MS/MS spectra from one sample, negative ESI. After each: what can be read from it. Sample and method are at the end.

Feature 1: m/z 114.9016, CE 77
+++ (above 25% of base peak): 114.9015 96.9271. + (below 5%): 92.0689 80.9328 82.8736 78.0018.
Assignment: Reads as inorganic or metal-containing ion. (p = 0.65) The spectrum may be mixed. Eluted at 1592 s.

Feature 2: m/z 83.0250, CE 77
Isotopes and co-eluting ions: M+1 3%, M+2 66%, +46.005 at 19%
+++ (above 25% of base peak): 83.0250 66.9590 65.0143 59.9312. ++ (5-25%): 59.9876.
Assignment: C3H3N2O-; most likely C3H4N2O as [M-H]-. No structure assigned. Eluted at 1592 s.

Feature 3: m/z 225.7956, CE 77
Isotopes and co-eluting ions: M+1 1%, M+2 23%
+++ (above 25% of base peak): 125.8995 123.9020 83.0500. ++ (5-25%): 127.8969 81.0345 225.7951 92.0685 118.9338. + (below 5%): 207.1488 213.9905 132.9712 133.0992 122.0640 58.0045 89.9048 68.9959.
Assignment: No annotation. Eluted at 1593 s.

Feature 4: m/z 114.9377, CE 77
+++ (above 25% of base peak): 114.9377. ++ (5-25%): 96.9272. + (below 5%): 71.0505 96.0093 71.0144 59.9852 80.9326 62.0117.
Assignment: Mass differences fit H2O to 96.9272. The spectrum may be mixed. Eluted at 1594 s.

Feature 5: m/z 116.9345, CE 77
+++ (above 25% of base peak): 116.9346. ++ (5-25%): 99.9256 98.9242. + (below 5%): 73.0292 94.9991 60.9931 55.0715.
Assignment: Reads as inorganic or metal-containing ion. (p = 0.80) The spectrum may be mixed. Eluted at 1595 s.

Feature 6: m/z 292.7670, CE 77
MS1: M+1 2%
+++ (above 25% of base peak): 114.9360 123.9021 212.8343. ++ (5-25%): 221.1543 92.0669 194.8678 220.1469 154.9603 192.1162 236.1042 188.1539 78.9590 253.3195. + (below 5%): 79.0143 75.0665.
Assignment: Reads as inorganic or metal-containing ion. (p = 0.80). Eluted at 1596 s.

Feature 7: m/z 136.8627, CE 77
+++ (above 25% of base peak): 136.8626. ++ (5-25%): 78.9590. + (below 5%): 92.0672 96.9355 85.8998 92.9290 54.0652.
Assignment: Reads as inorganic or metal-containing ion. (p = 0.80). Eluted at 1598 s.

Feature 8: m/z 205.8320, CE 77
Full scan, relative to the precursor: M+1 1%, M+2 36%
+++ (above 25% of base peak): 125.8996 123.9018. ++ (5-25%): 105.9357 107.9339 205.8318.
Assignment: Reads as inorganic or metal-containing ion. (p = 0.80). Eluted at 1600 s.

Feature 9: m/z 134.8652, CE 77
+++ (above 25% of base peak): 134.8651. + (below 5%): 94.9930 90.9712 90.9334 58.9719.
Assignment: Reads as inorganic or metal-containing ion. (p = 0.80). Eluted at 1606 s.

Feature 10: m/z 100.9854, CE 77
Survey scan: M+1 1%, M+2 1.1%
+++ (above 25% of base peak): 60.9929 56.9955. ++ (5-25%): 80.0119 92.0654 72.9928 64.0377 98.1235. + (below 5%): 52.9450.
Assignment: Mass differences fit CO2 to 56.9955. Eluted at 1609 s.

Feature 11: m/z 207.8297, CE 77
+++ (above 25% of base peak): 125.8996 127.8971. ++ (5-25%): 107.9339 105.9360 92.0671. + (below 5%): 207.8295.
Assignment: Reads as inorganic or metal-containing ion. (p = 0.80). Eluted at 1609 s.

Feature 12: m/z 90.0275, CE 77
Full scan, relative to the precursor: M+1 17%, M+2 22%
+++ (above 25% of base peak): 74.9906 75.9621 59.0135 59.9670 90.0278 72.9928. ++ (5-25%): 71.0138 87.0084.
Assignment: No confident match or formula. Eluted at 1610 s.

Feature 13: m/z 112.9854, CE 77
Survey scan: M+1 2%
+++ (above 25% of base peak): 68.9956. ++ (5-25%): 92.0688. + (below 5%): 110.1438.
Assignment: [M-H]- of C2HF3O2; best candidate, uncertain: Trifluoroacetic acid, O=C(O)C(F)(F)F. Class: Carboxylic acids and derivatives. (p = 0.63). Eluted at 1613 s.
Possible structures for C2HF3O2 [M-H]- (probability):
Trifluoroacetic acid, O=C(O)C(F)(F)F: 0.63
2,2-difluoro-2-hydroxyacetyl fluoride, O=C(F)C(O)(F)F: 0.07
3,3,4-trifluorodioxetane, FC1OOC1(F)F: 0.04
something else: 0.26
Peak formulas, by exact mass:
68.9956 CF3-

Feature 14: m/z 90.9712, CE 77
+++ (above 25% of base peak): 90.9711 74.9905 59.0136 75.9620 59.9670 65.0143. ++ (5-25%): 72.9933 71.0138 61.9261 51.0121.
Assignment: Not annotated. Eluted at 1616 s.

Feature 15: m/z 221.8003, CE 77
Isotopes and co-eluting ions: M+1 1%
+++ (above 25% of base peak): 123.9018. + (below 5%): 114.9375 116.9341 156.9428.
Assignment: Reads as inorganic or metal-containing ion. (p = 0.80). Eluted at 1617 s.

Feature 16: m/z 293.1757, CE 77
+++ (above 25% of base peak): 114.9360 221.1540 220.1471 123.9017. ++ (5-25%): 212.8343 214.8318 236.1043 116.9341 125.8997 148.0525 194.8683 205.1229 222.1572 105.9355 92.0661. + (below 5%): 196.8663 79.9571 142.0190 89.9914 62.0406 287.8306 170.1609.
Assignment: Ion formula C17H25O4-; adduct and structure open. Some main peaks are unassigned, so the spectrum may be mixed. The spectrum may be mixed. Eluted at 1617 s.

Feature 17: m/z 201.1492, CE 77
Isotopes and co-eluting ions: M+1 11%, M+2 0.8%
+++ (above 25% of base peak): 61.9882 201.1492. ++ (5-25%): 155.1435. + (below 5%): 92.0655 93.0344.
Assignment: Ion formula probably C11H21O3-. Some main peaks are unassigned, so the spectrum may be mixed. Eluted at 1619 s.

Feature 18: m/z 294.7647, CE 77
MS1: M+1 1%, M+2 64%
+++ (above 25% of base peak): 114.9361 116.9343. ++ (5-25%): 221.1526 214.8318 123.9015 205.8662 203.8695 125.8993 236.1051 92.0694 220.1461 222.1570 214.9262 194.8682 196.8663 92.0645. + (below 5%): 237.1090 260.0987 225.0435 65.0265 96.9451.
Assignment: Reads as inorganic or metal-containing ion. (p = 0.80). Eluted at 1620 s.

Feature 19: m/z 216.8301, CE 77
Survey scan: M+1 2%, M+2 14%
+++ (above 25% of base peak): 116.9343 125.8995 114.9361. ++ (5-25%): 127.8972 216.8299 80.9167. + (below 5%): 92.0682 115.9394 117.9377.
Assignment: Reads as inorganic or metal-containing ion. (p = 0.80). Eluted at 1620 s.

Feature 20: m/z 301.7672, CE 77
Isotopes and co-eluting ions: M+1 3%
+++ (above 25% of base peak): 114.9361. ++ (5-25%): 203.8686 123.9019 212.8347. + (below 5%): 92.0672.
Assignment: Reads as inorganic or metal-containing ion. (p = 0.80). Eluted at 1620 s.

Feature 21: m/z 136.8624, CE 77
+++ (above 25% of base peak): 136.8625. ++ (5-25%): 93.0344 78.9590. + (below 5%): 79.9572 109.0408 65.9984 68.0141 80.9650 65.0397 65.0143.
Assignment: No annotation. Eluted at 1622 s.

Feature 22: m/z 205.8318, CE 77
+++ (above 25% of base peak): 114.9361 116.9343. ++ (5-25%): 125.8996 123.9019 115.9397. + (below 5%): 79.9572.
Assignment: Reads as inorganic or metal-containing ion. (p = 0.65) The spectrum may be mixed. Eluted at 1622 s.

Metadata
Acquired on: Thermo Q Exactive Orbitrap
Method: MS/MS negative mode
Run type: pooled QC
Sample: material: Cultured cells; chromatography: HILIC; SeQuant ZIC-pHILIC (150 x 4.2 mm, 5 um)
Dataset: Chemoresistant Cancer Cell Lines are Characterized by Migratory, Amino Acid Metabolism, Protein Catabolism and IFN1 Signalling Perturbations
